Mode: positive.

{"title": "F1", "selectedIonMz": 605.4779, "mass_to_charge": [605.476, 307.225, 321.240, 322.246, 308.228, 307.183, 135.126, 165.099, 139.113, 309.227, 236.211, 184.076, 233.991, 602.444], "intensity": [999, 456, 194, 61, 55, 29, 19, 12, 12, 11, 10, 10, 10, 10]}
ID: C35H66NaO6+; most likely C35H66O6 as [M+Na]+. No structure assigned. This ion alone may not settle the call. RT = 9.4 min

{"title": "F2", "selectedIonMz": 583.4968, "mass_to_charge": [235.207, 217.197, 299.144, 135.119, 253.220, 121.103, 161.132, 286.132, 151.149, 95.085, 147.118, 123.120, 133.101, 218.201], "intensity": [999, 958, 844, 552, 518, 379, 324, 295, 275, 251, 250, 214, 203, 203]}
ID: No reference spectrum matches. Formula: undetermined. Small ions: 151.149 C11H19+, 121.103 C9H13+. RT = 9.4 min

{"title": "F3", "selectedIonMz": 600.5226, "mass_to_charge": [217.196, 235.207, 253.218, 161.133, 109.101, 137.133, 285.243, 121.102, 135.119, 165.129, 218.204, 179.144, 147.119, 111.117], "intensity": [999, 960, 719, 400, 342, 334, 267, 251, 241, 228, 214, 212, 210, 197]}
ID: C35H70NO6+; most likely C35H66O6 as [M+NH4]+. No structure assigned. This scan alone may not settle the call. RT = 9.4 min.
Assigned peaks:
- 109.101 C8H13+
- 111.117 C8H15+
- 121.102 C9H13+
- 135.119 C10H15+
- 137.133 C10H17+
- 147.119 C11H15+
- 161.133 C12H17+
- 165.129 C11H17O+
- 179.144 C12H19O+
- 217.196 C16H25+
- 235.207 C16H27O+
- 253.218 C16H29O2+
- 285.243 C17H33O3+

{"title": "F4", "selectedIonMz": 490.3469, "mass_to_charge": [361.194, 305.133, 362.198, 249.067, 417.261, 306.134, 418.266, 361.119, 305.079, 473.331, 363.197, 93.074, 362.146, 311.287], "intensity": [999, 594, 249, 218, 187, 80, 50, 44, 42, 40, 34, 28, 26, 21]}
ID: Best ion formula, uncertain: C29H49NO3P+. RT = 9.5 min.
Assigned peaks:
- 249.067 C13H14O3P+
- 305.133 C17H22O3P+
- 361.194 C21H30O3P+
- 417.261 C25H38O3P+ (C4H11N lost)
Chance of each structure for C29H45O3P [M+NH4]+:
- CC(C)(C)c1ccc(OP(C)(=O)Oc2ccc(C(C)(C)C)cc2C(C)(C)C)c(C(C)(C)C)c1 (0.24)
- bis(2,4-ditert-butylphenyl) methyl phosphite, COP(Oc1ccc(C(C)(C)C)cc1C(C)(C)C)Oc1ccc(C(C)(C)C)cc1C(C)(C)C (0.07)
- something else (0.69)

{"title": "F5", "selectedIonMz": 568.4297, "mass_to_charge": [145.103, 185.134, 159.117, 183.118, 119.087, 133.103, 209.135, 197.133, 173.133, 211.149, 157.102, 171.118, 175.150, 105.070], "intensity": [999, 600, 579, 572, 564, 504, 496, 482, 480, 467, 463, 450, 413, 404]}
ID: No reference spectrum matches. Formula: undetermined. RT = 9.5 min

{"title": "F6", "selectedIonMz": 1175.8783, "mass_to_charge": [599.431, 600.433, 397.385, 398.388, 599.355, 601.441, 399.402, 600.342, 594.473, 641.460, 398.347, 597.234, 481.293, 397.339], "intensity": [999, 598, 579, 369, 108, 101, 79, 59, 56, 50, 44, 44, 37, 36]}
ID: Best ion formula, uncertain: C70H120NaO12+. Much of the strong signal is not assigned to this ion. RT = 9.5 min

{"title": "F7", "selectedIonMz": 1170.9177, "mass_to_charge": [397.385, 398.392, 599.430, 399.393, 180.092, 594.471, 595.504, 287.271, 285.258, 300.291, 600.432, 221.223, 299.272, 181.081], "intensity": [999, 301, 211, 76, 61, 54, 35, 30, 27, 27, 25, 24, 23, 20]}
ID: Best ion formula, uncertain: C70H124NO12+. This ion alone may not settle the call. RT = 9.5 min.
Assigned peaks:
- 397.385 C29H49+

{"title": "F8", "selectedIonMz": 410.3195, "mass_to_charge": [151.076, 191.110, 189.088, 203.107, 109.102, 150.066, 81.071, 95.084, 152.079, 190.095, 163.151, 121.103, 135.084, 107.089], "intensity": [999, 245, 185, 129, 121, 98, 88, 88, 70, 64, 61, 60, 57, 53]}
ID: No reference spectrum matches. Formula: undetermined. Small ions: 121.103 C9H13+, 109.102 C8H13+, 81.071 C6H9+. RT = 9.6 min

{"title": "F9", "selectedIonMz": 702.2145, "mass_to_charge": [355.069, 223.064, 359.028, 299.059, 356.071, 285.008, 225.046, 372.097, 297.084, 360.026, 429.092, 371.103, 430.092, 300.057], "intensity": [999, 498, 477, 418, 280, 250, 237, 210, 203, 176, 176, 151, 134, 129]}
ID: Reads as siloxane background ion. RT = 9.7 min

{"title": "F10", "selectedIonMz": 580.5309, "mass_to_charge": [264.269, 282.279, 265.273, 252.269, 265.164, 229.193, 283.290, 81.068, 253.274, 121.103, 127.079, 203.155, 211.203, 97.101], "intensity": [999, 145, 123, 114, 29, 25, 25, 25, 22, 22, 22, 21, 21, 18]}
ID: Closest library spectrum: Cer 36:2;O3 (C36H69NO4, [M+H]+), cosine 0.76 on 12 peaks; too weak to name it. Formula: undetermined. RT = 9.8 min

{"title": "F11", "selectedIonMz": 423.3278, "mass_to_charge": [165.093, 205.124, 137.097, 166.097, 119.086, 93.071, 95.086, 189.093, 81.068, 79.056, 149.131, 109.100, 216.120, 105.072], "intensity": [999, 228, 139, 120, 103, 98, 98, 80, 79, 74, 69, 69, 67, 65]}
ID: Best ion formula, uncertain: C29H43O2+. Class: Prenol lipids. RT = 9.9 min.
Assigned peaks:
- 93.071 C7H9+
- 95.086 C7H11+
- 105.072 C8H9+
- 109.100 C8H13+
- 119.086 C9H11+
- 137.097 C9H13O+
- 165.093 C10H13O2+
- 189.093 C12H13O2+
- 205.124 C13H17O2+
Chance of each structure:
- Vatiquinone, CC(C)=CCCC(C)=CCCC(C)=CCCC(C)(O)CCC1=C(C)C(=O)C(C)=C(C)C1=O as [M+H-H2O]+ (0.07)
- CC(C=CC1C(C)CCCC1(C)C)=CC=CC1(C)CCc2c(C)c(O)c(C)c(C)c2O1 as [M+H]+ (0.06)
- CC(C)=CCCC(C)=CCCC(C)=CC=CC1(C)CCc2c(C)c(O)c(C)c(C)c2O1 as [M+H]+ (in silico) (0.04)
- something else (0.83)

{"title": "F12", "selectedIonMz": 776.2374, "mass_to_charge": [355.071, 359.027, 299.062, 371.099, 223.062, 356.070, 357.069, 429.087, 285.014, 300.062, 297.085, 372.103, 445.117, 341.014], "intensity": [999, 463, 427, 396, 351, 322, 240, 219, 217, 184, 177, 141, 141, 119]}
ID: Reads as siloxane background ion. RT = 10.2 min

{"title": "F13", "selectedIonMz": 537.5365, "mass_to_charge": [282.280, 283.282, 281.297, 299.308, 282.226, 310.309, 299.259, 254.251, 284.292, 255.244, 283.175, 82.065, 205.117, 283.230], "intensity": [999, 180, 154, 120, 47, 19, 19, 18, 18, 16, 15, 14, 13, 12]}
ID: [M+H]+ of C34H68N2O2; a weak lead is N-[2-(hexadecanoylamino)ethyl]hexadecanamide, CCCCCCCCCCCCCCCC(=O)NCCNC(=O)CCCCCCCCCCCCCCC or something close to it. Class: Fatty Acyls. RT = 10.3 min.
Assigned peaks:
- 281.297 C18H37N2+
- 282.280 C18H36NO+
- 299.308 C18H39N2O+
Chance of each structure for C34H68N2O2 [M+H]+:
- N-[2-(hexadecanoylamino)ethyl]hexadecanamide, CCCCCCCCCCCCCCCC(=O)NCCNC(=O)CCCCCCCCCCCCCCC (0.67)
- something else (0.33)

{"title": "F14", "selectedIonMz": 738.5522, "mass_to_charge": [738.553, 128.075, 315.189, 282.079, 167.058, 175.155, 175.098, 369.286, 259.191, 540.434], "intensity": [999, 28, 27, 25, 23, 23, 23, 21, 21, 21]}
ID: A weak lead: PC O-34:5, C42H76NO7P, [M+H]+. This scan alone may not settle the call. RT = 10.3 min.
Assigned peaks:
- 175.098 C8H15O4+
- 259.191 C14H27O4+
- 738.553 precursor

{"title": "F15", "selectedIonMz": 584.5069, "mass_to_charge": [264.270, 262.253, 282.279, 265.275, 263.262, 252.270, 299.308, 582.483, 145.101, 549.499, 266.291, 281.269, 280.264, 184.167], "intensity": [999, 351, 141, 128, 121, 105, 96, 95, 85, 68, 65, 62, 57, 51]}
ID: Best ion formula, uncertain: C38H66NO3+. RT = 10.4 min.
Assigned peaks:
- 145.101 C11H13+
- 252.270 C17H34N+
- 262.253 C18H32N+
- 264.270 C18H34N+
- 280.264 C18H34NO+
- 282.279 C18H36NO+

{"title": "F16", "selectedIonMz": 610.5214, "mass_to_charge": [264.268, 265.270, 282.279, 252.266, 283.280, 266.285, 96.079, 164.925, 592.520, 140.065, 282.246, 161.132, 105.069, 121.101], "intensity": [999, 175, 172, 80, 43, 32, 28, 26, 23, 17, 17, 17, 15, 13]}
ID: Probably Cer 40:7;O2, C40H67NO3, as [M+H]+. RT = 10.6 min.
Assigned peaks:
- 264.268 C18H34N+
- 282.279 C18H36NO+

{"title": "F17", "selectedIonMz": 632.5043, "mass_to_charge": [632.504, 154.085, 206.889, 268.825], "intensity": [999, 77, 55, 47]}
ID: The ion is C40H67NNaO3+. This ion alone may not settle the call. RT = 10.6 min

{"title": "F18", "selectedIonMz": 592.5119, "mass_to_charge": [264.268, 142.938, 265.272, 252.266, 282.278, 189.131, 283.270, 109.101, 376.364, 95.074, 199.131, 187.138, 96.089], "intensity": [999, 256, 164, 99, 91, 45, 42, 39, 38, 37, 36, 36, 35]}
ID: A weak lead: Cer 40:7;O2, C40H67NO3, [M+H-H2O]+. This ion alone may not settle the call. RT = 10.6 min.
Assigned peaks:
- 264.268 C18H34N+
- 282.278 C18H36NO+

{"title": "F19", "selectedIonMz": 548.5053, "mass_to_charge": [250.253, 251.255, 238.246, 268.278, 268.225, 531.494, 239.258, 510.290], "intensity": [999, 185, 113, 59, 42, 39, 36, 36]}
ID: A weak lead: Cer 35:3;O2, C35H65NO3, [M+H]+. RT = 10.7 min.
Assigned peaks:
- 250.253 C17H32N+

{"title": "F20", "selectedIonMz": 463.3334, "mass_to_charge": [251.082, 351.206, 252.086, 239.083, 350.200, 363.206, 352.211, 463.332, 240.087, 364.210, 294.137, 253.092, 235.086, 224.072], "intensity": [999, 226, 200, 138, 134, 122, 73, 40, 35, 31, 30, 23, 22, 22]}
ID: [M+H]+ of C30H42N2O2; a weak lead is 1,4-bis(octylamino)anthracene-9,10-dione, CCCCCCCCNc1ccc(NCCCCCCCC)c2c1C(=O)c1ccccc1C2=O or something close to it. Class: Anthracenes. This scan alone may not settle the call. RT = 10.7 min.
Assigned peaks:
- 239.083 C14H11N2O2+
- 251.082 C15H11N2O2+
- 351.206 C22H27N2O2+
- 363.206 C23H27N2O2+
- 463.332 precursor
Chance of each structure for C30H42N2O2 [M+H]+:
- 1,4-bis(octylamino)anthracene-9,10-dione, CCCCCCCCNc1ccc(NCCCCCCCC)c2c1C(=O)c1ccccc1C2=O (0.23)
- 1,4-bis(2-ethylhexylamino)anthracene-9,10-dione, CCCCC(CC)CNc1ccc(NCC(CC)CCCC)c2c1C(=O)c1ccccc1C2=O (0.23)
- something else (0.54)

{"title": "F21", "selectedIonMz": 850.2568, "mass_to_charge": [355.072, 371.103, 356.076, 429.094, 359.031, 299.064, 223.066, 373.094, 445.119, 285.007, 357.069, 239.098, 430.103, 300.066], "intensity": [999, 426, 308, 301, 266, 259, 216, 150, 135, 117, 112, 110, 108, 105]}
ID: Reads as siloxane background ion. RT = 10.8 min

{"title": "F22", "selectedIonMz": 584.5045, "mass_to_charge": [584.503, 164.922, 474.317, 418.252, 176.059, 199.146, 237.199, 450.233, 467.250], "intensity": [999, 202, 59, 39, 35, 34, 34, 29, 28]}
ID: The ion is C36H67NNaO3+. This ion alone may not settle the call. RT = 11.0 min

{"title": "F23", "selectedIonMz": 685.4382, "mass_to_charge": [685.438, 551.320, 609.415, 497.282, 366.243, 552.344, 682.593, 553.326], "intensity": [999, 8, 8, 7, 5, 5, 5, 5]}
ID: Best ion formula, uncertain: C42H63NaO4P+. Class: Organic phosphoric acids and derivatives. This ion alone may not settle the call. RT = 11.8 min.
Assigned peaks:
- 609.415 C38H58O4P+ (C4H5Na lost)
- 685.438 precursor

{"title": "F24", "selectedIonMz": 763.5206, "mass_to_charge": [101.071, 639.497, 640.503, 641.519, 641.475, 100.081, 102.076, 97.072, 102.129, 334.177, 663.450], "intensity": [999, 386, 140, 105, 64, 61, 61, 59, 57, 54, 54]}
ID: Best ion formula, uncertain: C42H77NaO8P+. This ion alone may not settle the call. RT = 11.8 min

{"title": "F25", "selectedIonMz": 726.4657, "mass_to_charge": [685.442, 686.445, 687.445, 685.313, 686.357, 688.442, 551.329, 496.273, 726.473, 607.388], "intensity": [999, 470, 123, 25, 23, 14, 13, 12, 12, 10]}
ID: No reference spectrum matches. Tentative formulas, best first: C35H68NO14+ (85% of fragment height). RT = 11.8 min

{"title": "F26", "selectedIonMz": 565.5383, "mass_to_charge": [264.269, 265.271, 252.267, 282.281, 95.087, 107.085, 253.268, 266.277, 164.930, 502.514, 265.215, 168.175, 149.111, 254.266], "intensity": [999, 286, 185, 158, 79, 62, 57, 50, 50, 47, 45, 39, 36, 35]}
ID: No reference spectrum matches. Tentative formulas, best first: C35H69N2O3+ (65% of fragment height). Small ions: 95.087 C7H11+. RT = 12.0 min

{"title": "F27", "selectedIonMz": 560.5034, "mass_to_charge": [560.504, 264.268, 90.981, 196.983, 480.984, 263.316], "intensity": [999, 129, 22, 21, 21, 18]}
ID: Probably Cer 34:1;O2, C34H67NO3, as [M+Na]+. This ion alone may not settle the call. RT = 12.0 min

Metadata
Sample origin: Mus musculus
MS platform: maXis
Preparation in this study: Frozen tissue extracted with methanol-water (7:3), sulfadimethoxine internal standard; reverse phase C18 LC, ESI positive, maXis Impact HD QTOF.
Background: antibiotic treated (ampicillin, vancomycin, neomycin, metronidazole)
Extract: methanol-water (7:3)
Material: jejunum
Treatment: gavage of Glycocholic acid
Method: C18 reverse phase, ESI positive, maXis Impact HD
Health: healthy
Dataset: Antibiotic Mice All Tissue
Tags: Antibiotics, Bile Acids, Mice tissue
Repository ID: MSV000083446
